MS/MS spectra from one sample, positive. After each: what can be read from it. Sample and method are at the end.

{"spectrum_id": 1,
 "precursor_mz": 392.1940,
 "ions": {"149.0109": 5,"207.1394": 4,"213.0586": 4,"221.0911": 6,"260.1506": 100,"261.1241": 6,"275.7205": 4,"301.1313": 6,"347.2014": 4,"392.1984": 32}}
Neutral losses: C5H8O4 to 260.1506. Candidate ion formulas, none certain: C23H26N3O3+, score 0.08. Observed at 2.9 min.

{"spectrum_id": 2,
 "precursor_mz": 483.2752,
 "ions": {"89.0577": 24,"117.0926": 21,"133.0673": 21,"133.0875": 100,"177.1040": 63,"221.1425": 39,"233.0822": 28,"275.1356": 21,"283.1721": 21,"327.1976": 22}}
Small ions: 117.0926 C6H13O2+. Observed at 3.4 min.

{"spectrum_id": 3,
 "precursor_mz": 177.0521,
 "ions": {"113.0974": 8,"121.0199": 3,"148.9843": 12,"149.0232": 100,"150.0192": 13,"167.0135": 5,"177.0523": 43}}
Likely Monoethyl phthalate, CCOC(=O)c1ccccc1C(=O)O (C10H10O4, [M+H-H2O]+). A better scan would help confirm this. Estimated probability 0.86. Observed at 4.7 min.
Candidates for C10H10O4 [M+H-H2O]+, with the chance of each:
Monoethyl phthalate, CCOC(=O)c1ccccc1C(=O)O, p=0.86
not listed, p=0.14
Peaks:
149.0232 C8H5O3+

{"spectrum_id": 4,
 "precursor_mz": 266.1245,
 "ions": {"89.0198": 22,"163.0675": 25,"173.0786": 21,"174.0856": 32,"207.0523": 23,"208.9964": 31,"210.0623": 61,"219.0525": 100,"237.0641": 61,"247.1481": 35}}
Neutral losses: C4H8 to 210.0623, C3H9N to 207.0523. Small ions: 174.0856 C6H12N3O3+. Observed at 4.8 min.

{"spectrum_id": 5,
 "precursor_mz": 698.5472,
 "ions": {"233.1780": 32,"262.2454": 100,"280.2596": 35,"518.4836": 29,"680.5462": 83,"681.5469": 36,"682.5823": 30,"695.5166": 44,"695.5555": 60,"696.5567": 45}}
Best ion formula, uncertain: C40H76NO8+. A better scan would help confirm this. Observed at 8.7 min.

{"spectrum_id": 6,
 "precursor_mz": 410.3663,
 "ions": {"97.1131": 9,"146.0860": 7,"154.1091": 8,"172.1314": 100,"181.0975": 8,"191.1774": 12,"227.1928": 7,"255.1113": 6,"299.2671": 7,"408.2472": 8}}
Candidate ion formulas, none certain: C25H48NO3+, score 0.09. Observed at 8.9 min.

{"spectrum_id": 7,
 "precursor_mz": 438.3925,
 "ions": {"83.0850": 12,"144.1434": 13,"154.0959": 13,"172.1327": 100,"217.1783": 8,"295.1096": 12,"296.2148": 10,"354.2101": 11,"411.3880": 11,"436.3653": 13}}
Candidate ion formulas, none certain: C27H52NO3+, score 0.53. If right, neutral C27H51NO3, [M+H]+. Under C27H52NO3+: assigned ions: 411.3880 C26H51O3+, 217.1783 C12H25O3+, 172.1327 C9H18NO2+, 83.0850 C6H11+. Observed at 9.3 min.

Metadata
Organism: Homo sapiens
MS platform: maXis
Study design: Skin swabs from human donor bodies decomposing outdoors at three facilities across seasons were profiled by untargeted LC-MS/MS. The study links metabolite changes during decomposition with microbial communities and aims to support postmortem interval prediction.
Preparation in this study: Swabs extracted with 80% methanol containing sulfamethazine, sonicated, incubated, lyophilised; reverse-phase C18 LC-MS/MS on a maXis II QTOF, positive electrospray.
Clinical group: deceased
Material: skin swab
Method: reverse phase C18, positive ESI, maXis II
Extract: 80% methanol
Treatment: decomposition of donor body outdoors
Data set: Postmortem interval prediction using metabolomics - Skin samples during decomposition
